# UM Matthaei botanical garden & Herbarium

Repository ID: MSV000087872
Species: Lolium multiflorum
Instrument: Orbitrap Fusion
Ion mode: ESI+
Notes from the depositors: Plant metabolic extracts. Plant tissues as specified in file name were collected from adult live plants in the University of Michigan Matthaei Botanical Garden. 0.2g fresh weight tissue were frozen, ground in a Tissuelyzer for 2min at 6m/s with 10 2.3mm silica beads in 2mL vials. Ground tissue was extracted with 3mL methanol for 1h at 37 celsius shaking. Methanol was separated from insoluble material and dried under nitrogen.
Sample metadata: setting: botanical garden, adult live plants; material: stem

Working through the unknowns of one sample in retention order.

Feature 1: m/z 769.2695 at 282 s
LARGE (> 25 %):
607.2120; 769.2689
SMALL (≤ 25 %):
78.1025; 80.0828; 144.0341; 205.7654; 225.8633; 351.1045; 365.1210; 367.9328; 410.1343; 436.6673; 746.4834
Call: The ion is C37H46NaO16+. This scan alone may not settle the call.

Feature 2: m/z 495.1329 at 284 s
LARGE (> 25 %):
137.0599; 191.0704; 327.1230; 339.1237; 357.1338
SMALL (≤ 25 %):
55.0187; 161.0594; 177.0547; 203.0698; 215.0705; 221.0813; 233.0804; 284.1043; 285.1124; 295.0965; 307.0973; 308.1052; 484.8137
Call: Formula candidates: C23H29O8P2+, score 0.20; C23H27O10S+, score 0.17. By mass alone: 55.0187 C3H3O+.

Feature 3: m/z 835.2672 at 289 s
LARGE (> 25 %):
331.0816 [C17H15O7+]; 527.1558 [C27H27O11+]
SMALL (≤ 25 %):
65.0332; 68.9806; 76.0319; 329.0630; 387.0005; 420.8102; 503.3195; 670.3937; 746.3711
Call: Ion C39H47O20+, likely [M+H]+ of C39H46O20; structure open. This scan alone may not settle the call. Confidence 0.70.

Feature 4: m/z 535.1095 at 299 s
LARGE (> 25 %):
287.0553 [C15H11O6+]
SMALL (≤ 25 %):
85.0289 [C4H5O2+]; 97.0289; 105.0184; 109.0293 [C6H5O2+]; 127.0394 [C6H7O3+]; 145.0501; 159.0289 [C6H7O5+]
Call: [M+H]+ of C24H22O14; probably UNII-Y21Y84KXUM, O=C(O)CC(=O)OCC1OC(Oc2c(-c3ccc(O)cc3)oc3cc(O)cc(O)c3c2=O)C(O)C(O)C1O or a near isomer. Likely class: Flavonoids. Confidence 0.75.
Candidates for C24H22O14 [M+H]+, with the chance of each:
  UNII-Y21Y84KXUM, O=C(O)CC(=O)OCC1OC(Oc2c(-c3ccc(O)cc3)oc3cc(O)cc(O)c3c2=O)C(O)C(O)C1O, p=0.75
  other, p=0.25

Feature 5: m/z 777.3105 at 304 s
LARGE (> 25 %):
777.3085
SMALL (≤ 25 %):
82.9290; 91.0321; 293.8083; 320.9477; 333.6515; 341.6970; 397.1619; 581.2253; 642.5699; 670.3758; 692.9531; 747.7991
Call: Tentative composition C40H50NaO14+. This scan alone may not settle the call.

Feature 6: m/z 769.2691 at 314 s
LARGE (> 25 %):
769.2691 [C37H46NaO16+ precursor]
SMALL (≤ 25 %):
64.8913; 185.0430 [C6H10NaO5+]; 201.0374 [C6H10NaO6+]; 203.0533 [C6H12NaO6+]; 225.2489; 410.1326; 411.1396 [C30H19O2+]; 559.1951 [C30H32NaO9+]; 670.3784; 724.0318; 730.1351; 746.3511
Call: Ion C37H46NaO16+, likely [M+Na]+ of C37H46O16; structure open. Likely class: Lignan glycosides. Confidence 0.88.

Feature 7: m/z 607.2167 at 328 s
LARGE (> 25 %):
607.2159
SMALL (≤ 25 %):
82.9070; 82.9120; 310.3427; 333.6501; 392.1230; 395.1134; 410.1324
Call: Tentative composition C28H38NaO13+. The selected precursor is its M+2 isotope peak. Confidence 0.65.

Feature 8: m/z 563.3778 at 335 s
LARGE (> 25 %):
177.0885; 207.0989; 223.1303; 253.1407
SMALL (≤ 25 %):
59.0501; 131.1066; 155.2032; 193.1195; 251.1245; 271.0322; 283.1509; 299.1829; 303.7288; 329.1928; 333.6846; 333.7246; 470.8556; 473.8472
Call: Formula candidates: C27H56NaO10+, score 0.30.

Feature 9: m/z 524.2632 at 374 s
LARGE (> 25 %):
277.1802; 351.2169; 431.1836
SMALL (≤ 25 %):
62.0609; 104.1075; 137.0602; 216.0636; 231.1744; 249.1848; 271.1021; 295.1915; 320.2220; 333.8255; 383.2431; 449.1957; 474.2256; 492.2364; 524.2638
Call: Formula candidates: C23H43NO10P+, score 0.69. Under C23H43NO10P+: peaks explained: 492.2364 C22H39NO9P+, 474.2256 C22H37NO8P+, 431.1836 C20H32O8P+, 383.2431 C21H35O6+, 351.2169 C20H31O5+, 320.2220 C19H30NO3+, 295.1915 C17H27O4+, 277.1802 C17H25O3+, 249.1848 C16H25O2+, 231.1744 C16H23O+, 137.0602 C8H9O2+, 62.0609 C2H8NO+. Neutral losses: CH4O to 492.2364.

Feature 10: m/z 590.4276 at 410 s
LARGE (> 25 %):
71.0864 [C5H11+]; 89.0603; 133.0862; 177.1123; 247.2049 [C17H27O+]; 291.2320 [C19H31O2+]
SMALL (≤ 25 %):
57.0707 [C4H9+]; 85.1018 [C6H13+]; 87.0448 [C4H7O2+]; 121.0651 [C8H9O+]; 165.0917 [C10H13O2+]; 209.1179 [C12H17O3+]; 271.0895; 333.8043; 333.8427; 335.2569; 447.2593 [C22H39O9+ (loss of C9H21N)]; 573.3998 [C31H57O9+ (loss of NH3)]
Call: Tentatively CCCCCCCCCc1ccc(OCCOCCOCCOCCOCCOCCOCCOCCO)cc1 or a related isomer (C31H56O9, [M+NH4]+). Likely class: Phenol ethers. Confidence 0.52.
Candidates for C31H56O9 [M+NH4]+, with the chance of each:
  CCCCCCCCCc1ccc(OCCOCCOCCOCCOCCOCCOCCOCCO)cc1, p=0.30
  CCCCCCC(C)(C)c1ccc(OCCOCCOCCOCCOCCOCCOCCOCCO)cc1, p=0.20
  other, p=0.50

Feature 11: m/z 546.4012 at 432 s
LARGE (> 25 %):
71.0863 [C5H11+]; 85.1018 [C6H13+]; 89.0603; 133.0861; 165.0912 [C10H13O2+]; 177.1123; 247.2059 [C17H27O+]; 291.2322 [C19H31O2+]; 529.3737 [C29H53O8+ (loss of NH3)]
SMALL (≤ 25 %):
57.0708 [C4H9+]; 87.0447 [C4H7O2+]; 121.0655 [C8H9O+]; 147.0807 [C10H11O+]; 209.1176 [C12H17O3+]; 333.7709; 335.2570; 403.2348 [C20H35O8+ (loss of C9H21N)]; 546.4010 [C29H56NO8+ precursor]
Call: Tentatively CCCCCCCCCc1ccc(OCCOCCOCCOCCOCCOCCOCCO)cc1 or a related isomer (C29H52O8, [M+NH4]+). Likely class: Benzene and substituted derivatives. Confidence 0.52.
Candidates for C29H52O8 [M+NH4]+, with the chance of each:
  CCCCCCCCCc1ccc(OCCOCCOCCOCCOCCOCCOCCO)cc1, p=0.22
  CCCCCCC(C)(C)c1ccc(OCCOCCOCCOCCOCCOCCOCCO)cc1, p=0.18
  other, p=0.60

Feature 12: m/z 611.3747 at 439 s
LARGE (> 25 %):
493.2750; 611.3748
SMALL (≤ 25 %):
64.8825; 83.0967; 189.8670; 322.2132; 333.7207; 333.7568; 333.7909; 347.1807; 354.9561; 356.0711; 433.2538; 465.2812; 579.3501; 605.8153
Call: Formula candidates: C40H51O5+, score 0.21; C28H55N2O12+, score 0.08. Neutral losses: CH4O to 579.3501.

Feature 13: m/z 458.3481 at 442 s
LARGE (> 25 %):
71.0863 [C5H11+]; 89.0603; 121.0651 [C8H9O+]; 133.0861; 165.0911 [C10H13O2+]; 315.1805 [C16H27O6+ (loss of C9H21N)]; 441.3212 [C25H45O6+ (loss of NH3)]
SMALL (≤ 25 %):
57.0708 [C4H9+]; 85.1018 [C6H13+]; 87.0448; 147.0798 [C10H11O+]; 177.1125; 191.1066; 209.1176 [C12H17O3+]; 247.2059 [C17H27O+]; 271.1537 [C14H23O5+ (loss of C11H25NO)]; 291.2324; 333.7470
Call: Tentatively CCCCCCCCCc1ccc(OCCOCCOCCOCCOCCO)cc1 or a related isomer (C25H44O6, [M+NH4]+). Likely class: Benzene and substituted derivatives. Confidence 0.51.
Candidates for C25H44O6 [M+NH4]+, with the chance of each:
  CCCCCCC(C)(C)c1ccc(OCCOCCOCCOCCOCCO)cc1, p=0.28
  CCCCCCCCCc1ccc(OCCOCCOCCOCCOCCO)cc1, p=0.14
  other, p=0.58

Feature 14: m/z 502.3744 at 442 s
LARGE (> 25 %):
71.0864 [C5H11+]; 85.1017 [C6H13+]; 89.0603; 121.0652 [C8H9O+]; 133.0862; 165.0913 [C10H13O2+]; 177.1124; 247.2057 [C17H27O+]; 291.2319; 359.2065 [C18H31O7+ (loss of C9H21N)]; 485.3469 [C27H49O7+ (loss of NH3)]
SMALL (≤ 25 %):
57.0707 [C4H9+]; 87.0448 [C4H7O2+]; 147.0805 [C10H11O+]; 193.1209; 209.1177 [C12H17O3+]; 271.1547 [C14H23O5+]; 335.2581
Call: Tentatively CCCCCCCCCc1ccc(OCCOCCOCCOCCOCCOCCO)cc1 or a related isomer (C27H48O7, [M+NH4]+). Likely class: Benzene and substituted derivatives. Confidence 0.51.
Candidates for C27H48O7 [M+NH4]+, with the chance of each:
  CCCCCCC(C)(C)c1ccc(OCCOCCOCCOCCOCCOCCO)cc1, p=0.21
  CCCCCCCCCc1ccc(OCCOCCOCCOCCOCCOCCO)cc1, p=0.14
  other, p=0.65

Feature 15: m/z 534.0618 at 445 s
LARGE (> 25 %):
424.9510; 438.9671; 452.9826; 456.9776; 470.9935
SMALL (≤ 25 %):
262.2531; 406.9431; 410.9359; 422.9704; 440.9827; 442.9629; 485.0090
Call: Reads as inorganic or metal-containing ion. Confidence 0.80.

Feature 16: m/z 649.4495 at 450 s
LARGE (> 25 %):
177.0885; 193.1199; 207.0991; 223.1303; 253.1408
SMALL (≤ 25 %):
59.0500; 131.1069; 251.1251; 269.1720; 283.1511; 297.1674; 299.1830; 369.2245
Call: Formula candidates: C32H66NaO11+, score 0.15. By mass alone: 131.1069 C7H15O2+.

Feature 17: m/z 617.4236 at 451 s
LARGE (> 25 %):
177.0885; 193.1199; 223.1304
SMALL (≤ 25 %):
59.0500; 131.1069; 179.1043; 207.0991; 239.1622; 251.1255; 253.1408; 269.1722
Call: By mass alone: 131.1069 C7H15O2+, 59.0500 C3H7O+.

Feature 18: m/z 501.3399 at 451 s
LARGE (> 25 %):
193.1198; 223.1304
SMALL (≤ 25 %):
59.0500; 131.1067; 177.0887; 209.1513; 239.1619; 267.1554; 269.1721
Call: Formula candidates: C25H50NaO8+, score 0.24.

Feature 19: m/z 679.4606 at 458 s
LARGE (> 25 %):
177.0884; 193.1198; 207.0990; 223.1303; 253.1408
SMALL (≤ 25 %):
59.0499; 131.1066; 269.1720 [C13H26NaO4+]; 283.1507; 297.1684; 299.1829 [C14H28NaO5+]; 339.2139; 369.2251
Call: [M+Na]+ of C33H68O12; best candidate, uncertain: PPG (11), CC(O)COC(C)COC(C)COC(C)COC(C)COC(C)COC(C)COC(C)COC(C)COC(C)COC(C)CO. Another ion of the same compound would help confirm this. Confidence 0.70.

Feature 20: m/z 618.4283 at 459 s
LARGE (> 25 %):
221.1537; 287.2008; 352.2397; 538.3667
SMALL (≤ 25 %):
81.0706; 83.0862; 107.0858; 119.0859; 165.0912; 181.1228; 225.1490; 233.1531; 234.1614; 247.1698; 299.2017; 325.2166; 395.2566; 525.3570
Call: Formula candidates: C36H61NO5P+, score 0.26. By mass alone: 119.0859 C9H11+, 107.0858 C8H11+, 83.0862 C6H11+, 81.0706 C6H9+.

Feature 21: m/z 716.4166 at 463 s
LARGE (> 25 %):
135.0806 [C9H11O+]; 191.1069 [C12H15O2+]; 325.1801 [C21H25O3+]
SMALL (≤ 25 %):
75.0448; 107.0496; 131.1069; 133.0651 [C9H9O+]; 147.0806 [C10H11O+]; 173.0963 [C12H13O+]; 175.1123; 209.1173; 265.1801 [C16H25O3+]; 327.1957 [C21H27O3+]; 419.2220 [C27H31O4+]; 457.2379 [C30H33O4+]; 475.2488 [C30H35O5+]; 549.3217 [C34H45O6+ (loss of C9H13NO2)]; 575.5044
Call: Tentatively CCCCOCC(O)COc1ccc(C(C)(C)c2ccc(OCC(O)COc3ccc(C(C)(C)c4ccc(OCC5CO5)cc4)cc3)cc2)cc1 or a related isomer (C43H54O8, [M+NH4]+). Likely class: Benzene and substituted derivatives. Confidence 0.51.
Candidates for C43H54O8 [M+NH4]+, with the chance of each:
  CCCCOCC(O)COc1ccc(C(C)(C)c2ccc(OCC(O)COc3ccc(C(C)(C)c4ccc(OCC5CO5)cc4)cc3)cc2)cc1, p=0.37
  CC(C)COCC(O)COc1ccc(C(C)(C)c2ccc(OCC(O)COc3ccc(C(C)(C)c4ccc(OCC5CO5)cc4)cc3)cc2)cc1, p=0.15
  other, p=0.48

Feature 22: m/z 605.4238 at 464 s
LARGE (> 25 %):
177.0885; 193.1199; 207.0991; 223.1304; 253.1408
SMALL (≤ 25 %):
59.0500; 131.1068; 265.1770; 269.1715 [C13H26NaO4+]; 283.1511; 295.1877; 299.1835; 325.1989; 369.2247; 371.2402 [C18H36NaO6+]
Call: Tentatively Polidocanol, CCCCCCCCCCCCOCCOCCOCCOCCOCCOCCOCCOCCOCCO or a related isomer (C30H62O10, [M+Na]+). Another ion of the same compound would help confirm this. Confidence 0.52.

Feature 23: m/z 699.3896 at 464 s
LARGE (> 25 %):
133.0650 [C9H9O+]; 135.0806 [C9H11O+]; 173.0963 [C12H13O+]; 325.1800 [C21H25O3+]
SMALL (≤ 25 %):
57.0344; 105.0703 [C8H9+]; 107.0496 [C7H7O+]; 121.0651; 147.0806 [C10H11O+]; 151.0757 [C9H11O2+]; 175.1121; 191.1069 [C12H15O2+]; 209.1175 [C12H17O3+]; 285.1489; 327.1962 [C21H27O3+]; 415.2496; 419.2213; 457.2374 [C30H33O4+]
Call: Tentatively CCCCOCC(O)COc1ccc(C(C)(C)c2ccc(OCC(O)COc3ccc(C(C)(C)c4ccc(OCC5CO5)cc4)cc3)cc2)cc1 or a related isomer (C43H54O8, [M+H]+). Likely class: Benzene and substituted derivatives. Confidence 0.52.
Candidates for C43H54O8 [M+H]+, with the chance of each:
  CCCCOCC(O)COc1ccc(C(C)(C)c2ccc(OCC(O)COc3ccc(C(C)(C)c4ccc(OCC5CO5)cc4)cc3)cc2)cc1, p=0.40
  CC(C)COCC(O)COc1ccc(C(C)(C)c2ccc(OCC(O)COc3ccc(C(C)(C)c4ccc(OCC5CO5)cc4)cc3)cc2)cc1, p=0.12
  other, p=0.48

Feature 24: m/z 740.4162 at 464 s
LARGE (> 25 %):
135.0807 [C9H11O+]; 265.1800 [C16H25O3+]; 740.4163 [C45H58NO8+ precursor]
SMALL (≤ 25 %):
56.0504 [C3H6N+]; 57.0344 [C3H5O+]; 98.0605 [C5H8NO+]; 131.1072 [C7H15O2+]; 147.0803 [C10H11O+]; 161.0963 [C11H13O+]; 173.0963 [C12H13O+]; 175.1121 [C12H15O+]; 191.1067 [C12H15O2+]; 232.1335 [C14H18NO2+]; 325.1805 [C21H25O3+]; 419.2223 [C27H31O4+]; 457.2393 [C30H33O4+]; 516.2748 [C32H38NO5+]; 599.5046
Call: Tentative composition C45H58NO8+. Confidence 0.59.

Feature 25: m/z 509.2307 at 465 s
LARGE (> 25 %):
113.0002 [CH6O4P+]; 191.1068 [C12H15O2+]
SMALL (≤ 25 %):
135.0807 [C9H11O+]; 161.0963 [C11H13O+]; 169.0262; 169.0626 [C5H14O4P+]; 173.0963 [C12H13O+]; 305.1531
Call: Tentative composition C26H38O8P+. Confidence 0.57.
